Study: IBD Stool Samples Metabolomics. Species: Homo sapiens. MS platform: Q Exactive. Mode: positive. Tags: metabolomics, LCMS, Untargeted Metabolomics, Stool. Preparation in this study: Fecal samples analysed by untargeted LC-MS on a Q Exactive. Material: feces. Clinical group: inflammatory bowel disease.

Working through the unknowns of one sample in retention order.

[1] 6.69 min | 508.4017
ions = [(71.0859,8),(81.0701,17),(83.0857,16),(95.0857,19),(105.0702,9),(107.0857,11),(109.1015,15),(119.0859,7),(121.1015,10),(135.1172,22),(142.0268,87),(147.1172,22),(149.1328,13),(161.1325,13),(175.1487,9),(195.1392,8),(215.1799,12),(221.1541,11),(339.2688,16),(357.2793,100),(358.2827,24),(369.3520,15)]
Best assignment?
Best ion formula, uncertain: C30H54NO5+.
Ranked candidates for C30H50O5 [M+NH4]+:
- CC(CCC(=O)OC1CCC(O)CC1)C1CCC2C3CCC4CC(O)CCC4(C)C3CC(O)C12C (in silico) (0.09)
- CCCCCC(=O)OC1CCC2(C)C(C1)CC(O)C1C2CCC2(C)C(C(C)CCC(=O)O)CCC12 (0.05)
- CC(=O)OC1CCC2(C)C(CCC3C2CC(O)C2(C)C(C(C)CCC(=O)OC(C)(C)C)CCC32)C1 (0.03)
- something else (0.83)
Annotated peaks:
- 71.0859: C5H11+
- 81.0701: C6H9+
- 83.0857: C6H11+
- 95.0857: C7H11+
- 105.0702: C8H9+
- 107.0857: C8H11+
- 109.1015: C8H13+
- 119.0859: C9H11+
- 121.1015: C9H13+
- 135.1172: C10H15+
- 142.0268: C6H6O4+•
- 147.1172: C11H15+
- 149.1328: C11H17+
- 161.1325: C12H17+
- 175.1487: C13H19+
- 195.1392: C12H19O2+
- 215.1799: C16H23+
- 221.1541: C14H21O2+
- 369.3520: C27H45+

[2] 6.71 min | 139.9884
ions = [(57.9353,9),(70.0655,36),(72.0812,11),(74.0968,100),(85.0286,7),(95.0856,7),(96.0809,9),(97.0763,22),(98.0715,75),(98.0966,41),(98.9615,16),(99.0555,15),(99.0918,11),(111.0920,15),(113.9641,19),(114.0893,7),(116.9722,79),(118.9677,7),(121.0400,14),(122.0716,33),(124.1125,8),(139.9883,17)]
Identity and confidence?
Likely inorganic or metal-containing ion. A better scan would help confirm this.

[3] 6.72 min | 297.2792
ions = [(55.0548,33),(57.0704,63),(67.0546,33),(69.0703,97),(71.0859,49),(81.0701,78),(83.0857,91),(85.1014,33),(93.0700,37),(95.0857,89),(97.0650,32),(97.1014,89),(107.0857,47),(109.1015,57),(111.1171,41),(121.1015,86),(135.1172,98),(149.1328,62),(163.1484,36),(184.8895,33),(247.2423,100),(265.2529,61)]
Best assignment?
Tentatively the lipid FA 18:1 methyl ester (C19H36O2, [M+H]+).
Annotated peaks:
- 55.0548: C4H7+
- 57.0704: C4H9+
- 67.0546: C5H7+
- 69.0703: C5H9+
- 71.0859: C5H11+
- 81.0701: C6H9+
- 83.0857: C6H11+
- 85.1014: C6H13+
- 93.0700: C7H9+
- 95.0857: C7H11+
- 97.0650: C6H9O+
- 97.1014: C7H13+
- 107.0857: C8H11+
- 109.1015: C8H13+
- 111.1171: C8H15+
- 121.1015: C9H13+
- 135.1172: C10H15+
- 149.1328: C11H17+
- 163.1484: C12H19+
- 247.2423: C18H31+ loss of CH6O2
- 265.2529: C18H33O+ loss of CH4O

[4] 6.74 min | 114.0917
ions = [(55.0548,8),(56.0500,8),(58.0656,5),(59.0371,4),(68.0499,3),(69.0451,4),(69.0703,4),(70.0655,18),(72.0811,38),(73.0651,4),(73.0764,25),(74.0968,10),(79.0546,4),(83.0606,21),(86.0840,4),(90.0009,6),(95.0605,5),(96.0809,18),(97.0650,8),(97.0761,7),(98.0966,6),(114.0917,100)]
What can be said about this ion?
Likely formula C6H11NO ([M+H]+, ion C6H12NO+).
Annotated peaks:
- 55.0548: C4H7+ loss of C2H5NO
- 56.0500: C3H6N+ loss of C3H6O
- 58.0656: C3H8N+ loss of C3H4O
- 68.0499: C4H6N+ loss of C2H6O
- 69.0703: C5H9+ loss of CH3NO
- 70.0655: C4H8N+ loss of C2H4O
- 72.0811: C4H10N+ loss of C2H2O
- 73.0651: C4H9O+ loss of C2H3N
- 79.0546: C6H7+ loss of H2O + NH3
- 96.0809: C6H10N+ loss of H2O
- 97.0650: C6H9O+ loss of NH3
- 114.0917: precursor

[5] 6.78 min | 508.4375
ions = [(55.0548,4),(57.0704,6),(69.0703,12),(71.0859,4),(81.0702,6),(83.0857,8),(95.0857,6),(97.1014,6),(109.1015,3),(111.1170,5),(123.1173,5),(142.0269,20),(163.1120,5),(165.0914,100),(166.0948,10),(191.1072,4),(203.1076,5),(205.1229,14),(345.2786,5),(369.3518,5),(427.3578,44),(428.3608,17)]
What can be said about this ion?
Best ion formula, uncertain: C31H58NO4+.
Annotated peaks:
- 57.0704: C4H9+
- 69.0703: C5H9+
- 81.0702: C6H9+
- 83.0857: C6H11+
- 95.0857: C7H11+
- 97.1014: C7H13+
- 111.1170: C8H15+
- 123.1173: C9H15+
- 142.0269: C6H6O4+•
- 163.1120: C11H15O+
- 165.0914: C10H13O2+
- 191.1072: C12H15O2+
- 203.1076: C13H15O2+
- 205.1229: C13H17O2+
- 427.3578: C29H47O2+ loss of C2H11NO2

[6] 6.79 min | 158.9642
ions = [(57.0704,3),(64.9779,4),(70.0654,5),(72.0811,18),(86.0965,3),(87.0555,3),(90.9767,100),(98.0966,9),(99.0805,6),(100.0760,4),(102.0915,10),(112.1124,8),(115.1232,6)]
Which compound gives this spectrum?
Unknown.

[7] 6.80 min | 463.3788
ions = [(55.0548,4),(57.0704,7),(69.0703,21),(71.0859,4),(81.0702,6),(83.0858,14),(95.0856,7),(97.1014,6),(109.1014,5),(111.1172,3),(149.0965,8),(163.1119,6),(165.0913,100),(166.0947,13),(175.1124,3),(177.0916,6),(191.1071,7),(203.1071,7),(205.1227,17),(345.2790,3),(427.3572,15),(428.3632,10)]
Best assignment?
Tentatively Cc1c(C)c2c(c(C)c1O)CCC(C)(CCCC(C)CCCC(C)(O)CCCC(C)(C)O)O2 or a related isomer (C29H50O4, [M+H]+).
Ranked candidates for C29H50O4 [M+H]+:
- Cc1c(C)c2c(c(C)c1O)CCC(C)(CCCC(C)CCCC(C)(O)CCCC(C)(C)O)O2 (0.15)
- Cc1c(C)c2c(c(C)c1O)CCC(C)(CCCC(C)CC(O)CC(C)CCCC(C)(C)O)O2 (0.05)
- something else (0.80)
Annotated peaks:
- 55.0548: C4H7+
- 57.0704: C4H9+
- 69.0703: C5H9+
- 81.0702: C6H9+
- 83.0858: C6H11+
- 95.0856: C7H11+
- 97.1014: C7H13+
- 109.1014: C8H13+
- 149.0965: C10H13O+
- 163.1119: C11H15O+
- 165.0913: C10H13O2+
- 177.0916: C11H13O2+
- 191.1071: C12H15O2+
- 203.1071: C13H15O2+
- 205.1227: C13H17O2+
- 427.3572: C29H47O2+ loss of 2 H2O

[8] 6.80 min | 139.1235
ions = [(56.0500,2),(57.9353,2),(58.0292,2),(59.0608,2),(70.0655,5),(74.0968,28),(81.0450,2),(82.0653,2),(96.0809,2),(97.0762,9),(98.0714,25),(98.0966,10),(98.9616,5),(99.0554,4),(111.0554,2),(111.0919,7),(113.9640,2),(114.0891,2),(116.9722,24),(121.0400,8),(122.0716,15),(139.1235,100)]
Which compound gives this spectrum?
Best ion formula, uncertain: C8H15N2+. This spectrum alone may not be enough to confirm it.

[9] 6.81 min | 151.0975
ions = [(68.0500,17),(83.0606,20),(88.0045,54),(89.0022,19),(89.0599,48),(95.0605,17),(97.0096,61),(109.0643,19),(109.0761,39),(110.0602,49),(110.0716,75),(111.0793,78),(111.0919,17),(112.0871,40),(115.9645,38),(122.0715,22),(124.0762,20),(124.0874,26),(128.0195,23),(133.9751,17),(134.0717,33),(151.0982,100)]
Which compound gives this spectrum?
Best ion formula, uncertain: C7H11N4+. A better scan would help confirm this.
Annotated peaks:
- 68.0500: C4H6N+ loss of C3H5N3
- 83.0606: C4H7N2+ loss of C3H4N2
- 95.0605: C5H7N2+ loss of C2H4N2
- 109.0643: C5H7N3+•
- 109.0761: C6H9N2+ loss of CH2N2
- 110.0716: C5H8N3+ loss of C2H3N
- 111.0919: C6H11N2+ loss of CN2
- 112.0871: C5H10N3+ loss of C2HN
- 122.0715: C6H8N3+ loss of CH3N
- 124.0874: C6H10N3+ loss of HCN
- 134.0717: C7H8N3+ loss of NH3
- 151.0982: precursor

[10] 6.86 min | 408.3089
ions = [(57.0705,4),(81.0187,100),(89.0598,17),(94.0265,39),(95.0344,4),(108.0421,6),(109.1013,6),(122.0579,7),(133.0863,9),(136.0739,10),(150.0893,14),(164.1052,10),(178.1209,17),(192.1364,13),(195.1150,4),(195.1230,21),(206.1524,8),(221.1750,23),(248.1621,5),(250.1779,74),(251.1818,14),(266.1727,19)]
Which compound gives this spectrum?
By mass alone: 133.0863 C6H13O3+, 109.1013 C8H13+, 89.0598 C4H9O2+. Often a marker: 89.0598 (polyethylene glycol unit); isomers are possible.

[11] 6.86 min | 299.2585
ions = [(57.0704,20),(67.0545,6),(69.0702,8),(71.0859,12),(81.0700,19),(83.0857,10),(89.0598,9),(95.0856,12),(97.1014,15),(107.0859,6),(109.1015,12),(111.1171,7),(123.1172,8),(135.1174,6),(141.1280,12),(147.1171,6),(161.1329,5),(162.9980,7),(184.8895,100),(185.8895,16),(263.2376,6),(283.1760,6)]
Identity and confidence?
Ion formula C18H35O3+; adduct and structure open. Much of the strong signal is not assigned to this ion.

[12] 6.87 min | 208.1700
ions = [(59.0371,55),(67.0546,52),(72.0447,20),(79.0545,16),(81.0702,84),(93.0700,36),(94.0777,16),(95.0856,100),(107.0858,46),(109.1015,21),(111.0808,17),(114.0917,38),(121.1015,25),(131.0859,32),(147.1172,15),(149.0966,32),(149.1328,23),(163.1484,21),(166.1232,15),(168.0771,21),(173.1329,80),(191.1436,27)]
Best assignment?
Tentatively the lipid FA 13:3 amide (C13H21NO, [M+H]+).
Annotated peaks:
- 67.0546: C5H7+
- 72.0447: C3H6NO+
- 79.0545: C6H7+
- 81.0702: C6H9+
- 93.0700: C7H9+
- 95.0856: C7H11+
- 107.0858: C8H11+
- 109.1015: C8H13+ loss of C5H9NO
- 111.0808: C7H11O+ loss of C6H11N
- 114.0917: C6H12NO+ loss of C7H10
- 121.1015: C9H13+ loss of C4H9NO
- 131.0859: C10H11+ loss of C3H11NO
- 147.1172: C11H15+ loss of C2H7NO
- 149.0966: C10H13O+ loss of C3H9N
- 149.1328: C11H17+ loss of C2H5NO
- 163.1484: C12H19+ loss of CH3NO
- 166.1232: C10H16NO+ loss of C3H6
- 173.1329: C13H17+ loss of H2O + NH3
- 191.1436: C13H19O+ loss of NH3

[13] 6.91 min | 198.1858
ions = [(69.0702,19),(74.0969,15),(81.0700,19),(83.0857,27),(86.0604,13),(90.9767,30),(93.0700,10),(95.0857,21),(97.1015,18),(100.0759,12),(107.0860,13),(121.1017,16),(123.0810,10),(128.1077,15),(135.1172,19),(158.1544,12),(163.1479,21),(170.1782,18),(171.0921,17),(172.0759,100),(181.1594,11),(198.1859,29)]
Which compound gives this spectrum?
Likely formula C12H23NO ([M+H]+, ion C12H24NO+).
Annotated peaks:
- 69.0702: C5H9+
- 74.0969: C4H12N+
- 81.0700: C6H9+
- 83.0857: C6H11+
- 86.0604: C4H8NO+
- 93.0700: C7H9+
- 95.0857: C7H11+
- 97.1015: C7H13+
- 100.0759: C5H10NO+ loss of C7H14
- 107.0860: C8H11+ loss of C4H13NO
- 121.1017: C9H13+ loss of C3H11NO
- 128.1077: C7H14NO+ loss of C5H10
- 135.1172: C10H15+ loss of C2H9NO
- 158.1544: C9H20NO+ loss of C3H4
- 163.1479: C12H19+ loss of H2O + NH3
- 181.1594: C12H21O+ loss of NH3
- 198.1859: precursor

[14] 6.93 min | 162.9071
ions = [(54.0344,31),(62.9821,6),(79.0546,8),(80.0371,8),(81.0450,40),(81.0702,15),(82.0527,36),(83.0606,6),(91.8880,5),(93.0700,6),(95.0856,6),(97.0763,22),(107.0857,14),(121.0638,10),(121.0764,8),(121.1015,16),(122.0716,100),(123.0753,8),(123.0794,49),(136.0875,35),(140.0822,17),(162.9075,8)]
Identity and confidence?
Unassigned.

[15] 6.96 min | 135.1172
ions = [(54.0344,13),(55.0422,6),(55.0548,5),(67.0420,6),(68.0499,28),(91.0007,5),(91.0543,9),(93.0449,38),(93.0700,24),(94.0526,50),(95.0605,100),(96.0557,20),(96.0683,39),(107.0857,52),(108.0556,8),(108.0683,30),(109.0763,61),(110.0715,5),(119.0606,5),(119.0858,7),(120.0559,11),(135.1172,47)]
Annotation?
Best ion formula, uncertain: C10H15+. This spectrum alone may not be enough to confirm it. Much of the strong signal is not assigned to this ion.
